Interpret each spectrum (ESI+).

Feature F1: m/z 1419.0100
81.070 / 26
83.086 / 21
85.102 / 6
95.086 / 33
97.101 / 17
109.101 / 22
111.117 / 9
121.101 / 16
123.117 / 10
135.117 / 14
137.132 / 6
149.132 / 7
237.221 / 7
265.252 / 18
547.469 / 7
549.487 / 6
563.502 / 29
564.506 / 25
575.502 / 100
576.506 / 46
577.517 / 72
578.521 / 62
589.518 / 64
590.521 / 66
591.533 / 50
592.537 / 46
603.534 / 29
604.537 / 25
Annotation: Low-mass fragments fit 135.117 C10H15+, 123.117 C9H15+, 121.101 C9H13+, 109.101 C8H13+, 97.101 C7H13+, 95.086 C7H11+, 83.086 C6H11+, 81.070 C6H9+. Elutes at 16.9 min. Collision energy 25.

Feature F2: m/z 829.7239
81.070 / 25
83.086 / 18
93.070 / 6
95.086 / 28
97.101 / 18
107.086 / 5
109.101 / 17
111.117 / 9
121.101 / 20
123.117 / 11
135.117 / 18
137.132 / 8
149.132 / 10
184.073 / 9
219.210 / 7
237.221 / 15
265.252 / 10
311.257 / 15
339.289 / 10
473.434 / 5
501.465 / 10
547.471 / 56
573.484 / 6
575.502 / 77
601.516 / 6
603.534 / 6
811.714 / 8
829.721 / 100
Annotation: Low-mass fragments fit 135.117 C10H15+, 123.117 C9H15+, 121.101 C9H13+, 109.101 C8H13+, 97.101 C7H13+, 95.086 C7H11+, 83.086 C6H11+, 81.070 C6H9+. Elutes at 16.9 min. Collision energy 25.

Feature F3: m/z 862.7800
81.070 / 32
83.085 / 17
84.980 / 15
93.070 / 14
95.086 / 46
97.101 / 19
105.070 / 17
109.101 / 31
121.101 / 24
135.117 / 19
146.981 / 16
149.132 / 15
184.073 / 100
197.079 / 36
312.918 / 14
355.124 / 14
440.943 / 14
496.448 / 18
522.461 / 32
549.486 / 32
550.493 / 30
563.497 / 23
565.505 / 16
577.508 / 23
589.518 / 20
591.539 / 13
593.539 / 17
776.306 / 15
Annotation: Low-mass fragments fit 135.117 C10H15+, 121.101 C9H13+, 109.101 C8H13+, 105.070 C8H9+, 97.101 C7H13+, 95.086 C7H11+, 83.085 C6H11+, 81.070 C6H9+. Elutes at 17.0 min. Collision energy 25.

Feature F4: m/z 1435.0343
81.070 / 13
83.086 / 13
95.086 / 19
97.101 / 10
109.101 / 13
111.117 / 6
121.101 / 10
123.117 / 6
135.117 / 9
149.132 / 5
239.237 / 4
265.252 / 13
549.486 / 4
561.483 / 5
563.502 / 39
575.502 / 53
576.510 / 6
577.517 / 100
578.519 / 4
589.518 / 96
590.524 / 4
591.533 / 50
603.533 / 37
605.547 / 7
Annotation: Low-mass fragments fit 135.117 C10H15+, 123.117 C9H15+, 121.101 C9H13+, 109.101 C8H13+, 97.101 C7H13+, 95.086 C7H11+, 83.086 C6H11+, 81.070 C6H9+. Elutes at 16.9 min. Collision energy 25.

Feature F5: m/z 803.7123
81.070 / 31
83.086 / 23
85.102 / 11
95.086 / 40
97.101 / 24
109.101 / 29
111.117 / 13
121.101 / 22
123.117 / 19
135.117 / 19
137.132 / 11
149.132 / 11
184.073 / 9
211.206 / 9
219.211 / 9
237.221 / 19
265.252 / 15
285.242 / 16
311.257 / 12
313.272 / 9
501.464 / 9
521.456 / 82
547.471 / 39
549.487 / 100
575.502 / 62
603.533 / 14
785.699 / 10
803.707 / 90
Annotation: Low-mass fragments fit 135.117 C10H15+, 123.117 C9H15+, 121.101 C9H13+, 109.101 C8H13+, 97.101 C7H13+, 95.086 C7H11+, 83.086 C6H11+, 81.070 C6H9+. Elutes at 16.9 min. Collision energy 25.

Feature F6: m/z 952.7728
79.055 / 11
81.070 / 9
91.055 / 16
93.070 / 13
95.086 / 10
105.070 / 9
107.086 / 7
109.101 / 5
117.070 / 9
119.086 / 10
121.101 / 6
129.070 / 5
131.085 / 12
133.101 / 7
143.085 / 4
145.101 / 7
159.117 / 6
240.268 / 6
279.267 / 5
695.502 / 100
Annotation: Peaks explained: 695.502 C47H67O4+, 93.070 C7H9+, 91.055 C7H7+. Ion formula probably C63H102NO5+. Elutes at 16.9 min. Collision energy 25.

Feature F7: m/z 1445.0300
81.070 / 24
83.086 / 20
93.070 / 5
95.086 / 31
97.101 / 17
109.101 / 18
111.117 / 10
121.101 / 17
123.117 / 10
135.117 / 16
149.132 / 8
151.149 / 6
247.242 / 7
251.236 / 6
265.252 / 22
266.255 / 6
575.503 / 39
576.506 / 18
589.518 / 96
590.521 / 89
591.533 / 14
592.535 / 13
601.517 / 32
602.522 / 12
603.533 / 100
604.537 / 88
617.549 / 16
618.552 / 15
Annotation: Low-mass fragments fit 135.117 C10H15+, 123.117 C9H15+, 121.101 C9H13+, 109.101 C8H13+, 97.101 C7H13+, 95.086 C7H11+, 83.086 C6H11+, 81.070 C6H9+. Elutes at 16.9 min. Collision energy 25.

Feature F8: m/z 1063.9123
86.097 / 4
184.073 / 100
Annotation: [M+H]+ of C64H123N2O7P; a weak lead is CCCCCCCCC=CCCCCCCCCCCCCCC(=O)OC(C=CCCCCCCCCCCCCC)C(COP(=O)([O-])OCC[N+](C)(C)C)NC(=O)CCCCCC=CCCCCCCCCC or something close to it. Elutes at 16.9 min. Collision energy 25.

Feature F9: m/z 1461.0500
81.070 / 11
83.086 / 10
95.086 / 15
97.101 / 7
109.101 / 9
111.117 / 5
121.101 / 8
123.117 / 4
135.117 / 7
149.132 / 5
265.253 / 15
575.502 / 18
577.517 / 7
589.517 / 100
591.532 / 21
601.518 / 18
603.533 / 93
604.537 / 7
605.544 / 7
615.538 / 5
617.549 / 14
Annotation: Low-mass fragments fit 135.117 C10H15+, 121.101 C9H13+, 109.101 C8H13+, 97.101 C7H13+, 95.086 C7H11+, 83.086 C6H11+, 81.070 C6H9+. Elutes at 17.0 min. Collision energy 25.

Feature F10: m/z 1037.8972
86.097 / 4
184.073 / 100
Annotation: [M+H]+ of C62H121N2O7P; a weak lead is CCCCCCCCC=CCCCCCCCCCCCC(=O)NC(COP(=O)([O-])OCC[N+](C)(C)C)C(C=CCCCCCCCCCCCC)OC(=O)CCCCCCCCCCCCCCCCC or something close to it. Elutes at 16.9 min. Collision energy 25.

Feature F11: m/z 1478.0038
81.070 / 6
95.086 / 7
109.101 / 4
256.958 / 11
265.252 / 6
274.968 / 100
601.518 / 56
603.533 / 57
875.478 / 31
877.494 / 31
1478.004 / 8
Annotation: Ion formula probably C81H148NaO17P2+. Some main peaks are unassigned, so the spectrum may be mixed. Elutes at 16.9 min. Collision energy 25.

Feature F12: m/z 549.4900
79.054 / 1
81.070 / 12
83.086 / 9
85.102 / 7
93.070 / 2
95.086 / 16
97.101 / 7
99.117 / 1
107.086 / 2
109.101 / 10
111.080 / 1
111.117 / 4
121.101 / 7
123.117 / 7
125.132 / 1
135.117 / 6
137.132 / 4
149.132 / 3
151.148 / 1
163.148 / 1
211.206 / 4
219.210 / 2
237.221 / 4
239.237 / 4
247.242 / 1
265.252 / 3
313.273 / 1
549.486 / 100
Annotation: Low-mass fragments fit 123.117 C9H15+, 121.101 C9H13+, 109.101 C8H13+, 97.101 C7H13+, 95.086 C7H11+, 85.102 C6H13+, 83.086 C6H11+, 81.070 C6H9+. Elutes at 17.0 min. Collision energy 25.

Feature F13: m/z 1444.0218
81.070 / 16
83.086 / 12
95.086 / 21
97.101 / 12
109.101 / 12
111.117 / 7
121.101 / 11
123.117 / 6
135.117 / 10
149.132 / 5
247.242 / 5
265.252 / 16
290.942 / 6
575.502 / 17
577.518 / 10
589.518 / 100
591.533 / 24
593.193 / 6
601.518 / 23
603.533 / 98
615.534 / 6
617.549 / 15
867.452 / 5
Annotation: Low-mass fragments fit 135.117 C10H15+, 121.101 C9H13+, 111.117 C8H15+, 109.101 C8H13+, 97.101 C7H13+, 95.086 C7H11+, 83.086 C6H11+, 81.070 C6H9+. Elutes at 17.0 min. Collision energy 25.

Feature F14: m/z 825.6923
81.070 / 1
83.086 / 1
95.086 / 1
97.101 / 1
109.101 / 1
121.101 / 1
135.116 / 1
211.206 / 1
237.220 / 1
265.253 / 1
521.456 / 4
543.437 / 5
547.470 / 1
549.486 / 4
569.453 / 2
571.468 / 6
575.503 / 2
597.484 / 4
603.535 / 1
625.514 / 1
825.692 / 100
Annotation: Fragment formulas: 597.484 C37H66NaO4+, 569.453 C35H62NaO4+, 547.470 C33H64NaO4+, 543.437 C33H60NaO4+, 109.101 C8H13+, 95.086 C7H11+. The ion is C51H94NaO6+. Elutes at 16.9 min. Collision energy 25.

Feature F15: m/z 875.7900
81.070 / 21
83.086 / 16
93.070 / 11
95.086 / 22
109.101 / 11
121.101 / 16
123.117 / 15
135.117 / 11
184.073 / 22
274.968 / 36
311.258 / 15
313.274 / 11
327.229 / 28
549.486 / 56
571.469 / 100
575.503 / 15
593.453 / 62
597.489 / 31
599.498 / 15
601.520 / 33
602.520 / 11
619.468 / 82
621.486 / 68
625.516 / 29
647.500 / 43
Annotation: Ion formula probably C55H104NO6+. The selected precursor is its M+1 isotope peak. Elutes at 16.9 min. Collision energy 25.

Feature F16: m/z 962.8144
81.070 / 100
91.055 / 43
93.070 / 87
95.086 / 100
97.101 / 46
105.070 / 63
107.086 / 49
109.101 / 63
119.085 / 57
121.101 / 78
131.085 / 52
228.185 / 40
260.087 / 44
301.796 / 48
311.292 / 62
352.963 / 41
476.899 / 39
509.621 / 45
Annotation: Ion formula probably C62H108NO6+. Elutes at 16.9 min. Collision energy 25.

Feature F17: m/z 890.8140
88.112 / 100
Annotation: Ion formula probably C56H108NO6+. Elutes at 16.9 min. Collision energy 25.

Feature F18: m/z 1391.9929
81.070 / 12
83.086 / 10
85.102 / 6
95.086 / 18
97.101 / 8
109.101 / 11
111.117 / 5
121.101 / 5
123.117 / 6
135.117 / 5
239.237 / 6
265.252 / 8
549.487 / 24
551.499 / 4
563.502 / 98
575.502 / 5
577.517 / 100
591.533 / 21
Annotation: Low-mass fragments fit 123.117 C9H15+, 111.117 C8H15+, 109.101 C8H13+, 97.101 C7H13+, 95.086 C7H11+, 85.102 C6H13+, 83.086 C6H11+, 81.070 C6H9+. Elutes at 16.9 min. Collision energy 25.

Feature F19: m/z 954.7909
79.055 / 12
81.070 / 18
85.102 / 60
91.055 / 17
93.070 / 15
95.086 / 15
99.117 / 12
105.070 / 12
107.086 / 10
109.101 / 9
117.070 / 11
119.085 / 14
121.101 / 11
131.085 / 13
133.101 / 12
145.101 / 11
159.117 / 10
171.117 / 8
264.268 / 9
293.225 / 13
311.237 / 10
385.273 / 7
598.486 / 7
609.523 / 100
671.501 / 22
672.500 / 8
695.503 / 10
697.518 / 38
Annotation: Ion formula probably C63H104NO5+. Elutes at 17.0 min. Collision energy 25.

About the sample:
Organism or sample type: Homo sapiens
Mass spectrometer: ABI Sciex 6600 TripleTOF
Run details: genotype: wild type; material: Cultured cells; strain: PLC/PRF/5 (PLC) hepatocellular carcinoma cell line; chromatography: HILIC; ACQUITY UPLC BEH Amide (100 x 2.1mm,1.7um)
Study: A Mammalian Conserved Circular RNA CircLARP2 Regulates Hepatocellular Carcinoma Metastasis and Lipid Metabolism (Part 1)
